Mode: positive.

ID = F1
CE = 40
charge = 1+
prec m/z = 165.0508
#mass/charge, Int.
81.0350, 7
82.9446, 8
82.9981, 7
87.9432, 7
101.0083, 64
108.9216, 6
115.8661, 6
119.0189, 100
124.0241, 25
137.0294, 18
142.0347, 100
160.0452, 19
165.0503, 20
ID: Likely magnesium adduct ion: MgC6H9N2O2+. Confidence 0.94. Observed at 7.7 min.

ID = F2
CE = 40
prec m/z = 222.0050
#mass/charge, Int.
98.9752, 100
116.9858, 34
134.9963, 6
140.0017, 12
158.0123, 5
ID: Likely calcium adduct ion: CaC5H10O7+. Confidence 0.91. The spectrum may be mixed. Observed at 7.7 min.

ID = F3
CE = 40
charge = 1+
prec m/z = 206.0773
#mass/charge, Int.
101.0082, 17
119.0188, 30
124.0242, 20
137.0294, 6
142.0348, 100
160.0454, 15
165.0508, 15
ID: Likely magnesium adduct ion: MgC8H12N3O2+. Confidence 0.76. Observed at 7.8 min.

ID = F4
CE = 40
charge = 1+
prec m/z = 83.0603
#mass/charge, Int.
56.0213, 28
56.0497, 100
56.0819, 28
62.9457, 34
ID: C4H7N2+; most likely C4H6N2 as [M+H]+. No structure assigned. Confidence 0.80. Observed at 8.0 min.
Structure candidates for C4H6N2 [M+H]+, most likely first: Fomepizole, Cc1cn[nH]c1, p=0.37; 1-Methylimidazole, Cn1ccnc1, p=0.07; 4-methylimidazole, Cc1cnc[nH]1, p=0.03; other, p=0.53
Peak assignments: m/z 56.0497 C3H6N+

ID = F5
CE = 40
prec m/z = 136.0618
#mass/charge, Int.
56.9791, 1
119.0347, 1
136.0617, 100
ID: The ion is C5H6N5+. A better scan would help confirm this. Confidence 0.98. Observed at 8.0 min.
Peak assignments: m/z 119.0347 C5H3N4+; m/z 136.0617 C5H6N5+ (precursor)

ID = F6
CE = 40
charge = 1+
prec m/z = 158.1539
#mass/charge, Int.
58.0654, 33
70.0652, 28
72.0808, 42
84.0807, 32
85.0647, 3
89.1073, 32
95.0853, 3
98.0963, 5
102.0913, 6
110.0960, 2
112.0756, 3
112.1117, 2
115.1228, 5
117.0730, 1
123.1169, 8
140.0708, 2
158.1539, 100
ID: C9H20NO+; most likely C9H19NO as [M+H]+. No structure assigned. Confidence 0.74. The spectrum may be mixed. Observed at 8.0 min.
Structure candidates for C9H19NO [M+H]+, most likely first: 2,2,6,6-Tetramethyl-4-piperidinol, CC1(C)CC(O)CC(C)(C)N1, p=0.44; other, p=0.56
Peak assignments: m/z 58.0654 C3H8N+; m/z 70.0652 C4H8N+; m/z 72.0808 C4H10N+; m/z 84.0807 C5H10N+; m/z 85.0647 C5H9O+; m/z 95.0853 C7H11+; m/z 98.0963 C6H12N+; m/z 102.0913 C5H12NO+; m/z 110.0960 C7H12N+; m/z 112.1117 C7H14N+; m/z 123.1169 C9H15+; m/z 158.1539 C9H20NO+ (precursor)

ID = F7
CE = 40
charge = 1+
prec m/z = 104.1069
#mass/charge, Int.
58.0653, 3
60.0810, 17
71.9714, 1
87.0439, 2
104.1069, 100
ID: Tentatively Choline, C[N+](C)(C)CCO or a related isomer (C5H14NO, [M]+). Class: Organonitrogen compounds. Confidence 0.62. Observed at 8.3 min.
Structure candidates for C5H14NO [M]+, most likely first: Choline, C[N+](C)(C)CCO, p=0.46; other, p=0.54
Peak assignments: m/z 58.0653 C3H8N+; m/z 60.0810 C3H10N+; m/z 104.1069 C5H14NO+ (precursor)

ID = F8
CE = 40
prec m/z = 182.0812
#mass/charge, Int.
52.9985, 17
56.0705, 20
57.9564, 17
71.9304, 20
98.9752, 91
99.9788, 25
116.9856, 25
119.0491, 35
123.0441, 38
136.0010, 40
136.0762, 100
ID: C9H12NO3+; most likely C9H11NO3 as [M+H]+. No structure assigned. Some main peaks are unassigned, so the spectrum may be mixed. The spectrum may be mixed. Observed at 8.3 min.

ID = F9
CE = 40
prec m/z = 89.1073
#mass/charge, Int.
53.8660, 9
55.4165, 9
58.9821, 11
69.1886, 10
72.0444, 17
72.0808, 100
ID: C4H13N2+; most likely C4H12N2 as [M+H]+. No structure assigned. Class: Organonitrogen compounds. Confidence 0.93. The spectrum may be mixed. Observed at 8.4 min.
Structure candidates for C4H12N2 [M+H]+, most likely first: Putrescine, NCCCCN, p=0.36; 1,1-Dimethylethylenediamine, CN(C)CCN, p=0.03; other, p=0.61
Peak assignments: m/z 72.0808 C4H10N+

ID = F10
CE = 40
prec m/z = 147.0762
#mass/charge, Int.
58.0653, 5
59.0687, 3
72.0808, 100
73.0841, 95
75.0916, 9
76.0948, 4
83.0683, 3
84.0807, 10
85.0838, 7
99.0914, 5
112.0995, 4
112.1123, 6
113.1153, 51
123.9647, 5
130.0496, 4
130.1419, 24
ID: [M+H]+ of C5H10N2O3; best candidate, uncertain: Glutamine, NC(=O)CCC(N)C(=O)O. Some main peaks are unassigned, so the spectrum may be mixed. The spectrum may be mixed. Observed at 8.4 min.

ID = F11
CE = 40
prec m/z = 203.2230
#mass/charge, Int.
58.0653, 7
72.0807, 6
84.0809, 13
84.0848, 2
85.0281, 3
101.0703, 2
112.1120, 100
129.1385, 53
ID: The ion is C10H27N4+. Some main peaks are unassigned, so the spectrum may be mixed. Observed at 8.5 min.

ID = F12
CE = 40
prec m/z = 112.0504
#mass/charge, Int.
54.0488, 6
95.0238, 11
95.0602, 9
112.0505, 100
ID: C4H6N3O+; most likely C4H5N3O as [M+H]+. No structure assigned. The spectrum may be mixed. Observed at 8.5 min.

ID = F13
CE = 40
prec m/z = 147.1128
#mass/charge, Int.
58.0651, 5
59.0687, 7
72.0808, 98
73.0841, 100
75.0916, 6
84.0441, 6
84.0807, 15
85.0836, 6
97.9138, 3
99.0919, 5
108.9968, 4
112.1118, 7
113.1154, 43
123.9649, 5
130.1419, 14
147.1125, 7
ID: The ion is C6H15N2O2+. Some main peaks are unassigned, so the spectrum may be mixed. The spectrum may be mixed. Observed at 8.6 min.

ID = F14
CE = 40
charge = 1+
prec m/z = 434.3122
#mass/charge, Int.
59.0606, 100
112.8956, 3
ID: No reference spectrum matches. Ranked ion formulas (unconfirmed): C23H40N5O3+ (score 0.49, explains 66%). Small ions: 59.0606 C2H7N2+. Observed at 8.7 min.

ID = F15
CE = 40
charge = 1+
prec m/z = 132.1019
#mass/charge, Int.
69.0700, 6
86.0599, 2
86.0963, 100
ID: Tentatively Isoleucine, CCC(C)C(N)C(=O)O or a related isomer (C6H13NO2, [M+H]+). Class: Carboxylic acids and derivatives. Confidence 0.53. Observed at 9.0 min.
Structure candidates for C6H13NO2 [M+H]+, most likely first: Isoleucine, CCC(C)C(N)C(=O)O, p=0.53; Leucine, CC(C)CC(N)C(=O)O, p=0.09; Norleucine, CCCCC(N)C(=O)O, p=0.03; other, p=0.35
Peak assignments: m/z 69.0700 C5H9+; m/z 86.0963 C5H12N+

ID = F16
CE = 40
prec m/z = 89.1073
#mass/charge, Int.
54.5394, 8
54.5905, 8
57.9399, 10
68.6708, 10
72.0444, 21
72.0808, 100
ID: C4H13N2+; most likely C4H12N2 as [M+H]+. No structure assigned. Class: Organonitrogen compounds. Confidence 0.94. The spectrum may be mixed. Observed at 9.2 min.
Structure candidates for C4H12N2 [M+H]+, most likely first: Putrescine, NCCCCN, p=0.36; 1,1-Dimethylethylenediamine, CN(C)CCN, p=0.03; other, p=0.61
Peak assignments: m/z 72.0808 C4H10N+

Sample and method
Organism: Homo sapiens
Mass spectrometer: Thermo Q Exactive Plus Orbitrap
Clinical group: glioblastoma
Material: tumor-infiltrating myeloid cells
Sample: chromatography: HILIC; Water''s Xbridge amide (100 x 3mm, 3.5 um); treatment: Tumor
Project: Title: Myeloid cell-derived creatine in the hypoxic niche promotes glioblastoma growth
